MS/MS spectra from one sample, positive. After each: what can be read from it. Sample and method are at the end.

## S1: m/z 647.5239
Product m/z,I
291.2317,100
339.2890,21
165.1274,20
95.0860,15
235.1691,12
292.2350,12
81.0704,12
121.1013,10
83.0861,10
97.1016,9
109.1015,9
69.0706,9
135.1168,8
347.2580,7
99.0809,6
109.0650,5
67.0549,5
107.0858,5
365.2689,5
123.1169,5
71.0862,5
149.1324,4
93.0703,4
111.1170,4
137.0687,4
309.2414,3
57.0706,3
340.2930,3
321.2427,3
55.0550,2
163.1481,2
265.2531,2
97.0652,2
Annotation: Tentative composition C40H71O6+. Elutes at 8.3 min.

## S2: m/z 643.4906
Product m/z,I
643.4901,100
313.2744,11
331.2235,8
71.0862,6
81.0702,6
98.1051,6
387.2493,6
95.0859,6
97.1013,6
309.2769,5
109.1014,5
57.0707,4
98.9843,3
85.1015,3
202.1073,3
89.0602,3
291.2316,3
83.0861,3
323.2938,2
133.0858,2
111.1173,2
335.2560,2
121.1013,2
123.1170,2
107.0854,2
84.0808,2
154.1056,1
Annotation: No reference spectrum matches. No formula scored well. Fragments with one fitting formula: 109.1014 C8H13+, 97.1013 C7H13+, 95.0859 C7H11+, 81.0702 C6H9+, 71.0862 C5H11+. Elutes at 8.3 min.

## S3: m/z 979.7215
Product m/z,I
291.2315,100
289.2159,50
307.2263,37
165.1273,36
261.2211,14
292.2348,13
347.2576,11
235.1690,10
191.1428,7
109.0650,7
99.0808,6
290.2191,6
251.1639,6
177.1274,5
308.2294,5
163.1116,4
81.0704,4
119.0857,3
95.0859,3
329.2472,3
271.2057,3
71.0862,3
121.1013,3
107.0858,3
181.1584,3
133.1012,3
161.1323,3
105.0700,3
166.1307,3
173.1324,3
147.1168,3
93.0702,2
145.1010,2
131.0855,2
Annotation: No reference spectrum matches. No formula scored well. Fragments with one fitting formula: 109.0650 C7H9O+, 99.0808 C6H11O+. Elutes at 8.3 min.

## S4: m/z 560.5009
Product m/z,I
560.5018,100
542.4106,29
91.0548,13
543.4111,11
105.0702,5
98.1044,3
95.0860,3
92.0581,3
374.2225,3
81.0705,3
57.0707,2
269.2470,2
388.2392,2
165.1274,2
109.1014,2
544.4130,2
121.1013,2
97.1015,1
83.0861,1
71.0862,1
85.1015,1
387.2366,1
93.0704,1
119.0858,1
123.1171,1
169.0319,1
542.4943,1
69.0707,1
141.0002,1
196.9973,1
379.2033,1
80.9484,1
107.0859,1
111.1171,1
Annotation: Fragment formulas: 105.0702 C8H9+, 95.0860 C7H11+, 91.0548 C7H7+. Tentative composition C34H67NNaO3+. Elutes at 8.3 min.

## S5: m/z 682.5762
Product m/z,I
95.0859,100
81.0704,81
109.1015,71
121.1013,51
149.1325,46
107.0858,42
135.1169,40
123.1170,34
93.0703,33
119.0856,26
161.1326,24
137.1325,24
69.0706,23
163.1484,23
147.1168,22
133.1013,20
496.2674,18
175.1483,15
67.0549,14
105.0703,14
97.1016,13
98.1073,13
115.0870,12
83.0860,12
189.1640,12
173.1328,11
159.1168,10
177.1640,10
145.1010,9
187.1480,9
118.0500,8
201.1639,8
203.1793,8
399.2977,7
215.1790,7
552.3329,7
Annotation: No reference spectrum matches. Candidate ion formulas, none certain: C44H76NO4+ (score 0.85, explains 96%). Under C44H76NO4+: assigned ions: 109.1015 C8H13+, 95.0859 C7H11+, 81.0704 C6H9+. Elutes at 8.3 min.

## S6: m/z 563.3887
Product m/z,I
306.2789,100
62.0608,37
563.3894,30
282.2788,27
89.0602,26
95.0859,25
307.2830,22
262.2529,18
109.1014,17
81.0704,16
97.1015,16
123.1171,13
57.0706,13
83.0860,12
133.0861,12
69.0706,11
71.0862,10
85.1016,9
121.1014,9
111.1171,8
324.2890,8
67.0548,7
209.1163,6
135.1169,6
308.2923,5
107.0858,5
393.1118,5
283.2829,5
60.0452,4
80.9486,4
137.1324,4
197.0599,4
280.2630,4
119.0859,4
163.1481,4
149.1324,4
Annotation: Tentative composition C40H51O2+. The call may need more than this one scan. Much of the strong signal is not assigned to this ion. Elutes at 8.3 min.

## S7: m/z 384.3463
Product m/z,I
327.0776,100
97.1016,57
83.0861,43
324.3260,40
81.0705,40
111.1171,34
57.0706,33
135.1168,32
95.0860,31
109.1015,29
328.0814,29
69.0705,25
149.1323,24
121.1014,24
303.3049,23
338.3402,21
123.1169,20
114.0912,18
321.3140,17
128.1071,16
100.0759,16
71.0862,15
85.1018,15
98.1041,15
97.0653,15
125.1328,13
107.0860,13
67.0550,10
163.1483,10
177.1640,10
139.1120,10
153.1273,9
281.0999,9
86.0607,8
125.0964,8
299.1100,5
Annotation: Likely formula C23H45NO3 ([M+H]+, ion C23H46NO3+). Elutes at 8.3 min.
Candidates for C23H45NO3 [M+H]+, with the chance of each: 23-amino-23-oxotricosanoic acid, NC(=O)CCCCCCCCCCCCCCCCCCCCCC(=O)O: 18% | not listed: 82%

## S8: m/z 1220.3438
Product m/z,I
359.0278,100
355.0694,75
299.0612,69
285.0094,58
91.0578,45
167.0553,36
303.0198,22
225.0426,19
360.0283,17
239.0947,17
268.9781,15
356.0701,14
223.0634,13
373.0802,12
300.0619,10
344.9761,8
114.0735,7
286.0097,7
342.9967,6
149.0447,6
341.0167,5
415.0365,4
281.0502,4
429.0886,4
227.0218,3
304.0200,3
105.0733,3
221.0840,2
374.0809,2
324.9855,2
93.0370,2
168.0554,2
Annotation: Likely siloxane background ion. Elutes at 8.3 min.

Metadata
Source: Mus musculus
Instrument: Q Exactive Plus
Treatment: untreated control
Strain: Neuro-2a
Dose: 0
Material: cells
Dataset: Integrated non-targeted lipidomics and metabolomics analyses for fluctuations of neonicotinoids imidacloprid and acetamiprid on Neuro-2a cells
